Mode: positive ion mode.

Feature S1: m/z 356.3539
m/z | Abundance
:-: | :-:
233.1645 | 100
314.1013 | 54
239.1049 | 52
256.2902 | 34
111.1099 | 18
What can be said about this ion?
Composition C22H46NO2+; not identified further. Some main peaks are unassigned, so the spectrum may be mixed. It comes off at 588 s.

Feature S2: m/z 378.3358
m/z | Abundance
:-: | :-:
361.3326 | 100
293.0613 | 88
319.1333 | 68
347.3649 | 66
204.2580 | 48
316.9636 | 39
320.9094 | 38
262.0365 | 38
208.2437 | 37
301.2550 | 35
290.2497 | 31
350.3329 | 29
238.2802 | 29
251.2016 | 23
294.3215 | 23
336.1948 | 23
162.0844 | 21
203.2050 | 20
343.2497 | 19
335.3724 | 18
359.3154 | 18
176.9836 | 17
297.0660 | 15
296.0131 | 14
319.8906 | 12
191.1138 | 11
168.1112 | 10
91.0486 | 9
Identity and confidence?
Composition C22H45NNaO2+; not identified further. This ion alone may not settle the call. Some main peaks are unassigned, so the spectrum may be mixed. It comes off at 588 s.

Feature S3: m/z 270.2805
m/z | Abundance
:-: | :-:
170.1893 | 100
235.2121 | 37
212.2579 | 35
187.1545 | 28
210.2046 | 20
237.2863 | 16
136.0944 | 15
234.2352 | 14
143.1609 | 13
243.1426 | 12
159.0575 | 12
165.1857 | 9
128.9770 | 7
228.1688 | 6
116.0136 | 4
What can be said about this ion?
Tentative composition C17H36NO+. This scan alone may not settle the call. Some main peaks are unassigned, so the spectrum may be mixed. It comes off at 589 s.

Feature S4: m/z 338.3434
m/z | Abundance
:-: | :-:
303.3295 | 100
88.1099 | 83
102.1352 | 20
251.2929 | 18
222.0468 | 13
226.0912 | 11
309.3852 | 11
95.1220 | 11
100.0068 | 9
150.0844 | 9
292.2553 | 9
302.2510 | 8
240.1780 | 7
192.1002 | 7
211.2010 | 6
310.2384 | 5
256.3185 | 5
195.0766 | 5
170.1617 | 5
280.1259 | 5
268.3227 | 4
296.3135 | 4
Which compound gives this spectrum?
Tentative composition C22H44NO+. This scan alone may not settle the call. Some main peaks are unassigned, so the spectrum may be mixed. It comes off at 593 s.

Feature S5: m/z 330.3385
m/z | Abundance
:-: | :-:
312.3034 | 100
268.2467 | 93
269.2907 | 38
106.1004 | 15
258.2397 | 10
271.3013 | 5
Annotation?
Composition C20H44NO2+; not identified further. Some main peaks are unassigned, so the spectrum may be mixed. It comes off at 595 s.

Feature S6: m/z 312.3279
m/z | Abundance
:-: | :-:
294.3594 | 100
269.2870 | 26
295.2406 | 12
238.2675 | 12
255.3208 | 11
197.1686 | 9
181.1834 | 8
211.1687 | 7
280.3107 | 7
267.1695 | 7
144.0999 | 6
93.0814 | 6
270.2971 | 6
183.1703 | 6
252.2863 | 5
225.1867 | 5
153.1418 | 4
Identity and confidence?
Tentative composition C20H42NO+. This scan alone may not settle the call. Some main peaks are unassigned, so the spectrum may be mixed. It comes off at 596 s.

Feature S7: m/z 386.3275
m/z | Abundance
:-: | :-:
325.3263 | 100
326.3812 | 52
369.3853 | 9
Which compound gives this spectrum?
Tentative composition C22H44NO4+. This scan alone may not settle the call. Some main peaks are unassigned, so the spectrum may be mixed. It comes off at 600 s.

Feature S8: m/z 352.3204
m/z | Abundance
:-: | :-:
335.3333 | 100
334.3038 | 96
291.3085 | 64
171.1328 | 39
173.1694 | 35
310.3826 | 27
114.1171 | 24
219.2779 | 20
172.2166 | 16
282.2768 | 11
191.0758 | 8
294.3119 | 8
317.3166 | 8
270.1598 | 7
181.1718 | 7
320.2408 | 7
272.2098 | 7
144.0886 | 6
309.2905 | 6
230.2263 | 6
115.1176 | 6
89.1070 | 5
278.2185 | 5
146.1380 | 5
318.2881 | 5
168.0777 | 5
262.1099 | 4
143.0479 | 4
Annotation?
Tentative composition C20H43NNaO2+. This ion alone may not settle the call. Some main peaks are unassigned, so the spectrum may be mixed. It comes off at 603 s.

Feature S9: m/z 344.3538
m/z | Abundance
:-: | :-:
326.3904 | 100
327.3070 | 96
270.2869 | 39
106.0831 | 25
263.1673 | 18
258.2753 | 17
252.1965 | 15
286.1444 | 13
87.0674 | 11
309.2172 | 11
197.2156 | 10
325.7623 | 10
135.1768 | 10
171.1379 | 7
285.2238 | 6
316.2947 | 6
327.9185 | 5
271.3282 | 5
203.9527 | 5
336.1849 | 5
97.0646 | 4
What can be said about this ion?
Tentative composition C21H46NO2+. Some main peaks are unassigned, so the spectrum may be mixed. It comes off at 608 s.

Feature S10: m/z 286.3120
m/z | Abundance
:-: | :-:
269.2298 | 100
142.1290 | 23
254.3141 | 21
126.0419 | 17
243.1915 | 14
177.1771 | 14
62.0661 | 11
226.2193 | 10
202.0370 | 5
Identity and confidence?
Tentative composition C18H40NO+. This scan alone may not settle the call. Some main peaks are unassigned, so the spectrum may be mixed. It comes off at 610 s.

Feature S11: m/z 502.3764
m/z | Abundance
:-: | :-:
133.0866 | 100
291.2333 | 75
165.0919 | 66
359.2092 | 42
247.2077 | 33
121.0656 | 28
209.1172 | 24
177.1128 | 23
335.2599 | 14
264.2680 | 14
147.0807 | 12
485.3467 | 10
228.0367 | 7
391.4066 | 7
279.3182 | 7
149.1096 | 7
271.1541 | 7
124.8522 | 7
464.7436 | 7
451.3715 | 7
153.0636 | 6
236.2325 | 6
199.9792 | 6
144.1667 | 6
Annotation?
[M+NH4]+ of C27H48O7; a weak lead is CCCCCCCCCc1ccc(OCCOCCOCCOCCOCCOCCO)cc1 or something close to it. It comes off at 611 s.
Fragment ions: 121.0656: C8H9O+; 147.0807: C10H11O+; 165.0919: C10H13O2+; 247.2077: C17H27O+; 359.2092: C18H31O7+
Ranked candidates for C27H48O7 [M+NH4]+: 0.37 CCCCCCCCCc1ccc(OCCOCCOCCOCCOCCOCCO)cc1; 0.29 CCCCCCC(C)(C)c1ccc(OCCOCCOCCOCCOCCOCCO)cc1; 0.04 CCC(C)CCC(CC)c1ccc(OCCOCCOCCOCCOCCOCCO)cc1; 0.30 something else

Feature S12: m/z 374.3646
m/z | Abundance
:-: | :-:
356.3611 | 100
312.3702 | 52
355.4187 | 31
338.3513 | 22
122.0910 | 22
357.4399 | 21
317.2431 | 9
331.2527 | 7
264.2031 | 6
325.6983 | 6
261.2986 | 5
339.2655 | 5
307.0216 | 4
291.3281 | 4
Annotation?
Tentative composition C22H48NO3+. Some main peaks are unassigned, so the spectrum may be mixed. It comes off at 616 s.

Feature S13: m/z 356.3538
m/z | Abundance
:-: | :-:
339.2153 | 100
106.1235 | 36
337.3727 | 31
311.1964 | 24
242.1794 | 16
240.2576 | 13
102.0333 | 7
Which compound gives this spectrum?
Composition C22H46NO2+; not identified further. It comes off at 617 s.

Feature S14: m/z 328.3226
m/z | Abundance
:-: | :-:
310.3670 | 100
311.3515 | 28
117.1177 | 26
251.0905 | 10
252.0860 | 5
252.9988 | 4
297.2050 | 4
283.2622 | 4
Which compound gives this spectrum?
Composition C20H42NO2+; not identified further. Some main peaks are unassigned, so the spectrum may be mixed. It comes off at 620 s.

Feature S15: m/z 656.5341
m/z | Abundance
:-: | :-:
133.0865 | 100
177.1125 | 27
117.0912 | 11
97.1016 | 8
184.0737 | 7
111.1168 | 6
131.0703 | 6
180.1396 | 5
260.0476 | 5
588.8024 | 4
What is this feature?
[M+NH4]+ of C34H70O10; a weak lead is CCCCCCCCCCCCCCCCOCCOCCOCCOCCOCCOCCOCCOCCOCCO or something close to it. It comes off at 623 s.
Fragment ions: 97.1016: C7H13+; 111.1168: C8H15+; 117.0912: C6H13O2+; 131.0703: C6H11O3+; 180.1396: C11H18NO+
Ranked candidates for C34H70O10 [M+NH4]+: 0.59 CCCCCCCCCCCCCCCCOCCOCCOCCOCCOCCOCCOCCOCCOCCO; 0.41 something else

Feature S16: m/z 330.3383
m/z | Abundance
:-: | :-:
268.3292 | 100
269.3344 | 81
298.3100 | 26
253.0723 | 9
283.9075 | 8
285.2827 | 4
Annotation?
Tentative composition C20H44NO2+. This scan alone may not settle the call. Some main peaks are unassigned, so the spectrum may be mixed. It comes off at 624 s.

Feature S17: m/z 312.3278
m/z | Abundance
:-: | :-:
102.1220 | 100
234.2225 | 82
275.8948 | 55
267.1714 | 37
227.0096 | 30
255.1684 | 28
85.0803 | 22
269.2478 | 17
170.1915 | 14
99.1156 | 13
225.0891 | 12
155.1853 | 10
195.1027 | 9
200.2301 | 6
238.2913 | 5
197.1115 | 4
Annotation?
Tentative composition C20H42NO+. This scan alone may not settle the call. Some main peaks are unassigned, so the spectrum may be mixed. It comes off at 625 s.

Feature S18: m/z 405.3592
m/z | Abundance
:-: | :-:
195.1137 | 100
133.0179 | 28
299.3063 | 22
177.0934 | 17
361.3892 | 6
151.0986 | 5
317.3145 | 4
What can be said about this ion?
Composition C23H49O5+; not identified further. This scan alone may not settle the call. Some main peaks are unassigned, so the spectrum may be mixed. It comes off at 630 s.

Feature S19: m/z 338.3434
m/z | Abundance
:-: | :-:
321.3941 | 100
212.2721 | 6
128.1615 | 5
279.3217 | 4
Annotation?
Tentative composition C22H44NO+. This scan alone may not settle the call. Some main peaks are unassigned, so the spectrum may be mixed. It comes off at 632 s.

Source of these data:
Species: Homo sapiens
MS platform: LTQ Orbitrap Velos
Preparation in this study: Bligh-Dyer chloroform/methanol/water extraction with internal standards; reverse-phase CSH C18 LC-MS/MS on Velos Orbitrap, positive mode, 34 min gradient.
Run details: material: cells; time: 48 h; strain: HEK293T; treatment: viral protein orf8 plasmid
Study: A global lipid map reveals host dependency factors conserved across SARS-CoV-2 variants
